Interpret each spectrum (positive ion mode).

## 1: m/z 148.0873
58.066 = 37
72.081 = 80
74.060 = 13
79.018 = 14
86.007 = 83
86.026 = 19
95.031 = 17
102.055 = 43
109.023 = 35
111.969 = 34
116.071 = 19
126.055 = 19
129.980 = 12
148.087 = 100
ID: Tentative composition C8H10N3+. The call may need more than this one scan. Much of the strong signal is not assigned to this ion. Observed at 4.6 min.

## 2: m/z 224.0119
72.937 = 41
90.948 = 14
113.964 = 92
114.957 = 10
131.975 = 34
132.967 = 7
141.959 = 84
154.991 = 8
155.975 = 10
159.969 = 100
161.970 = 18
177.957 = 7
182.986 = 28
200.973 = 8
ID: Reads as inorganic or metal-containing ion. Estimated probability 0.80. Observed at 4.6 min.

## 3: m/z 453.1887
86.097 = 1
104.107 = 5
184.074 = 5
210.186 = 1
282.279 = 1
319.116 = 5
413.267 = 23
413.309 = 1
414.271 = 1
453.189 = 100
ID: The ion is C24H30NaO7+. Another ion of the same compound would help confirm this. Observed at 4.7 min.

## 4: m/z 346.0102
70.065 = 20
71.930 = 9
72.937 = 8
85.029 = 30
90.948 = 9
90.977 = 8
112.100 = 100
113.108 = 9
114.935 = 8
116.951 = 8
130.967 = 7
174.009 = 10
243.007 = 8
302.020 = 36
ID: Likely iron adduct ion: FeC10H14N2O8+. Estimated probability 0.72. Observed at 4.7 min.

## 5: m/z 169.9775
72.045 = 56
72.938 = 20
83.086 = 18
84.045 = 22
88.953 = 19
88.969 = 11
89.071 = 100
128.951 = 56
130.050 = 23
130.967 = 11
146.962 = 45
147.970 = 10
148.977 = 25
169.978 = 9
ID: Reads as inorganic or metal-containing ion. Estimated probability 0.80. Observed at 4.7 min.

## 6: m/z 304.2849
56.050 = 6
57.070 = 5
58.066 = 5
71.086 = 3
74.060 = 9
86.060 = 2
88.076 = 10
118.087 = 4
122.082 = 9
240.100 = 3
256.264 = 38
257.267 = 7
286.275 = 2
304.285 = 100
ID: [M+H]+ of C17H37NO3; a weak lead is N,N-bis(2-hydroxyethyl)tridecan-1-amine oxide, CCCCCCCCCCCCC[N+]([O-])(CCO)CCO or something close to it. Likely class: Organonitrogen compounds. Estimated probability 0.55. Observed at 4.7 min.
Ranked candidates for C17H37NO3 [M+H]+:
- N,N-bis(2-hydroxyethyl)tridecan-1-amine oxide, CCCCCCCCCCCCC[N+]([O-])(CCO)CCO (0.55)
- not listed (0.45)
Peak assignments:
- m/z 56.050 C3H6N+
- m/z 57.070 C4H9+
- m/z 58.066 C3H8N+
- m/z 71.086 C5H11+
- m/z 74.060 C3H8NO+
- m/z 86.060 C4H8NO+
- m/z 88.076 C4H10NO+
- m/z 118.087 C5H12NO2+
- m/z 122.082 C4H12NO3+
- m/z 256.264 C16H34NO+ loss of CH4O2
- m/z 286.275 C17H36NO2+ loss of H2O
- m/z 304.285 C17H38NO3+ precursor

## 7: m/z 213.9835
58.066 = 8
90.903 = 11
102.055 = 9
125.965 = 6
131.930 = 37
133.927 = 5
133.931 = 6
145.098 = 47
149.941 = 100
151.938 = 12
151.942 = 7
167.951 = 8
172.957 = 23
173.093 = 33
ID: Reads as inorganic or metal-containing ion. Estimated probability 0.80. Observed at 4.8 min.

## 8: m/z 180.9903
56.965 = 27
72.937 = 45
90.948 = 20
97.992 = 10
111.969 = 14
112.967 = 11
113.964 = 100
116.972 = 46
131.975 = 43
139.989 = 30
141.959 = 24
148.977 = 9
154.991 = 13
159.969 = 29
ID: Reads as inorganic or metal-containing ion. Estimated probability 0.80. Observed at 4.8 min.

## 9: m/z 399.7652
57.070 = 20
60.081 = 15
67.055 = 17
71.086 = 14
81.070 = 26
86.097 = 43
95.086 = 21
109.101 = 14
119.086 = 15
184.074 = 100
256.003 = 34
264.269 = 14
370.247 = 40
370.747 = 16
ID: Fragments with one fitting formula: 119.086 C9H11+, 109.101 C8H13+, 95.086 C7H11+, 86.097 C5H12N+, 81.070 C6H9+, 71.086 C5H11+, 67.055 C5H7+, 60.081 C3H10N+, 57.070 C4H9+. Observed at 4.8 min.

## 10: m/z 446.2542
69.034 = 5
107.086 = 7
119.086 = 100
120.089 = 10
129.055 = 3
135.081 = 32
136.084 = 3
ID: Likely formula C25H32O6 ([M+NH4]+, ion C25H36NO6+). Estimated probability 0.90. Observed at 4.8 min.
Ranked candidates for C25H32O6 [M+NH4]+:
- Cc1ccc(C2OC(C(O)CO)C3OC(c4ccc(C)c(C)c4)OC(C)C3O2)cc1C (0.13)
- Cc1ccc(C2OC3COC(c4ccc(C(C)C)cc4)OC3C(C(O)CO)O2)cc1C (0.09)
- Cc1ccc(C2OCC3OC(c4ccc(C(C)C)cc4)OC(C(O)CO)C3O2)cc1C (0.05)
- not listed (0.73)
Peak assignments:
- m/z 69.034 C4H5O+
- m/z 107.086 C8H11+
- m/z 119.086 C9H11+
- m/z 135.081 C9H11O+

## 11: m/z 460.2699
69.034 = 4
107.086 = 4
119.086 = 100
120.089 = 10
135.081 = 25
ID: Fragments with one fitting formula: 119.086 C9H11+. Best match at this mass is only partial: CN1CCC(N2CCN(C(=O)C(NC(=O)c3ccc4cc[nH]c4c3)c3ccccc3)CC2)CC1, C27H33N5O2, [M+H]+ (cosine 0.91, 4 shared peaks). Observed at 4.8 min.

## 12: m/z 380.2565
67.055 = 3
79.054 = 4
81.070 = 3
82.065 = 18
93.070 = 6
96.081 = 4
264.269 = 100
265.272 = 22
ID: Likely the lipid SPBP 18:1;O2 (C18H38NO5P, [M+H]+). Much of the strong signal is not assigned to this ion. Observed at 4.8 min.

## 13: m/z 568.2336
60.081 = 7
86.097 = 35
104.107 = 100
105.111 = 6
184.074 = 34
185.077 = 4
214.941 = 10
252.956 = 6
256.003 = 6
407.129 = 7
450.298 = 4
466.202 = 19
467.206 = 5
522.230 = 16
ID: Losses from the precursor: CH2O2 to 522.230. Fragments with one fitting formula: 104.107 C5H14NO+, 86.097 C5H12N+, 60.081 C3H10N+. Observed at 4.8 min.

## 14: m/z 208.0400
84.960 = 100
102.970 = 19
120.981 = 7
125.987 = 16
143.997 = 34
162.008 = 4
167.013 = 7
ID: Likely calcium adduct ion: CaC7H10N3O2+. Estimated probability 0.80. Observed at 4.9 min.

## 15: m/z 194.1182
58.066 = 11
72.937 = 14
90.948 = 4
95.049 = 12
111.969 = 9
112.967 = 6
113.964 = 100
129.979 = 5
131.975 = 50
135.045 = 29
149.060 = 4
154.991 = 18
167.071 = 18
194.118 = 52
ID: Tentative composition C11H16NO2+. This scan alone may not settle the call. Much of the strong signal is not assigned to this ion. Observed at 4.9 min.

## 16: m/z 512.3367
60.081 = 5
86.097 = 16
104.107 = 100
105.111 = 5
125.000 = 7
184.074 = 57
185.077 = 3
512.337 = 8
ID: A weak lead: LPC 16:0;O, C24H50NO8P, [M+H]+. Estimated probability 0.99. Observed at 4.9 min.
Peak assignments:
- m/z 60.081 C3H10N+
- m/z 86.097 C5H12N+
- m/z 104.107 C5H14NO+
- m/z 125.000 C2H6O4P+
- m/z 184.074 C5H15NO4P+
- m/z 512.337 C24H51NO8P+ precursor

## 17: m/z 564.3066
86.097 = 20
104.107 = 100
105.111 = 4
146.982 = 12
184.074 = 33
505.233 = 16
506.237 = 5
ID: A weak lead: LPC 20:5, C28H48NO7P, [M+Na]+. Estimated probability 0.66. Observed at 4.9 min.
Peak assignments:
- m/z 86.097 C5H12N+
- m/z 104.107 C5H14NO+
- m/z 146.982 C2H5NaO4P+
- m/z 505.233 C25H39NaO7P+ loss of C3H9N

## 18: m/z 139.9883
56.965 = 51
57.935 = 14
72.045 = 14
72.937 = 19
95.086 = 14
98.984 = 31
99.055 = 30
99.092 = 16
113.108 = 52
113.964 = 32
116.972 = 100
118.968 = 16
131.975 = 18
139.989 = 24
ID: Reads as inorganic or metal-containing ion. This scan alone may not settle the call. Estimated probability 0.78. Observed at 4.9 min.

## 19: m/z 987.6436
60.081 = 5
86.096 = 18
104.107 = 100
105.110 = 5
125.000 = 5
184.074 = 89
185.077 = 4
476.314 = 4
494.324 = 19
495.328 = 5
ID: Tentative composition C48H97N2O14P2+. Likely class: Glycerophospholipids. Estimated probability 0.88. Observed at 4.9 min.
Peak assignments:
- m/z 60.081 C3H10N+
- m/z 86.096 C5H12N+
- m/z 104.107 C5H14NO+
- m/z 125.000 C2H6O4P+
- m/z 184.074 C5H15NO4P+
- m/z 494.324 C24H49NO7P+

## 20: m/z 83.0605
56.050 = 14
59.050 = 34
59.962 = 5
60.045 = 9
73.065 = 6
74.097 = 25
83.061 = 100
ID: The ion is C4H7N2+. Observed at 5.0 min.

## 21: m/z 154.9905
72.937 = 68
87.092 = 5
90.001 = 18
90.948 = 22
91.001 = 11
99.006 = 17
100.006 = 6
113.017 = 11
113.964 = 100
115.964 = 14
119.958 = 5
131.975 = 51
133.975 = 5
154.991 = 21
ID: Reads as inorganic or metal-containing ion. Estimated probability 0.80. Observed at 5.0 min.

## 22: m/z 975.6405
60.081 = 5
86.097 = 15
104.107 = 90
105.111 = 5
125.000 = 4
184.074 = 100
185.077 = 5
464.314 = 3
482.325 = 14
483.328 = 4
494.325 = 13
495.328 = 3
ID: Fragments with one fitting formula: 104.107 C5H14NO+, 86.097 C5H12N+. Observed at 5.0 min.

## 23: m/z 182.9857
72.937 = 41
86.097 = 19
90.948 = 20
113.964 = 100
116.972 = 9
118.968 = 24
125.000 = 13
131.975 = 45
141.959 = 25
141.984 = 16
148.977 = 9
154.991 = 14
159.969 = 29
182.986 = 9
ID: Reads as inorganic or metal-containing ion. Estimated probability 0.80. Observed at 5.0 min.

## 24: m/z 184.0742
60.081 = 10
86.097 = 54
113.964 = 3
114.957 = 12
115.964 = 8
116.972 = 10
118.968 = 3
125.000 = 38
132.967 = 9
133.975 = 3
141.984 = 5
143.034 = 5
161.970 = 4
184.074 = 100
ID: The ion is C5H15NO4P+. This scan alone may not settle the call. Estimated probability 0.98. Observed at 5.1 min.
Peak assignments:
- m/z 60.081 C3H10N+
- m/z 86.097 C5H12N+ loss of H3PO4
- m/z 125.000 C2H6O4P+ loss of C3H9N
- m/z 184.074 C5H15NO4P+ precursor

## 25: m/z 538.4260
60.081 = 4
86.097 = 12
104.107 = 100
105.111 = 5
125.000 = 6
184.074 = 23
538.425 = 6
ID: Likely formula C28H60NO6P ([M+H]+, ion C28H61NO6P+). Likely class: Glycerophospholipids. Estimated probability 0.88. Observed at 5.1 min.
Peak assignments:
- m/z 60.081 C3H10N+
- m/z 86.097 C5H12N+
- m/z 104.107 C5H14NO+
- m/z 125.000 C2H6O4P+
- m/z 184.074 C5H15NO4P+
- m/z 538.425 C28H61NO6P+ precursor

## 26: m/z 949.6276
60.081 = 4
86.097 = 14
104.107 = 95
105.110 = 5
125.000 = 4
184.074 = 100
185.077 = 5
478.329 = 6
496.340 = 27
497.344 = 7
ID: Fragments with one fitting formula: 104.107 C5H14NO+, 86.097 C5H12N+. Observed at 5.1 min.

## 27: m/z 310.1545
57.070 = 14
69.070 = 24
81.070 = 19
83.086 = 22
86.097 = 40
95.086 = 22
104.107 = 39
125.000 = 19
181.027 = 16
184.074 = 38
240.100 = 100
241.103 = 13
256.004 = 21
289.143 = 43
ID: Fragments with one fitting formula: 104.107 C5H14NO+, 95.086 C7H11+, 86.097 C5H12N+, 83.086 C6H11+, 81.070 C6H9+, 69.070 C5H9+, 57.070 C4H9+. Observed at 5.2 min.

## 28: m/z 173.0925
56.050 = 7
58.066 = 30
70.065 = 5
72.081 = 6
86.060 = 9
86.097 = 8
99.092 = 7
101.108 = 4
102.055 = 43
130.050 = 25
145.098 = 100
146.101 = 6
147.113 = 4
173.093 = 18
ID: Likely formula C7H12N2O3 ([M+H]+, ion C7H13N2O3+). Likely class: Carboxylic acids and derivatives. Estimated probability 0.85. Observed at 5.2 min.
Ranked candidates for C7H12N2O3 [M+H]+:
- 2-(4-methyl-2-oxopiperazin-1-yl)acetic acid, CN1CCN(CC(=O)O)C(=O)C1 (0.10)
- 1,4-dimethyl-5-oxopiperazine-2-carboxylic acid, CN1CC(C(=O)O)N(C)CC1=O (0.04)
- not listed (0.86)
Peak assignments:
- m/z 56.050 C3H6N+
- m/z 58.066 C3H8N+
- m/z 70.065 C4H8N+
- m/z 72.081 C4H10N+
- m/z 86.060 C4H8NO+ loss of C3H5NO2
- m/z 86.097 C5H12N+ loss of C2HNO3
- m/z 99.092 C5H11N2+ loss of C2H2O3
- m/z 101.108 C5H13N2+ loss of C2O3
- m/z 102.055 C4H8NO2+ loss of C3H5NO
- m/z 130.050 C5H8NO3+ loss of C2H5N
- m/z 145.098 C6H13N2O2+ loss of CO
- m/z 173.093 C7H13N2O3+ precursor

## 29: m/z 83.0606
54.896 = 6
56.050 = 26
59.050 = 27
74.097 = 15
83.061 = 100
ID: Tentative composition C4H7N2+. Observed at 5.3 min.

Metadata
Organism or sample type: Mus musculus
Instrument: Q Exactive
Preparation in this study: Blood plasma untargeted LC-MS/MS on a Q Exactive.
Run details: material: blood plasma; time: 10 weeks
Project: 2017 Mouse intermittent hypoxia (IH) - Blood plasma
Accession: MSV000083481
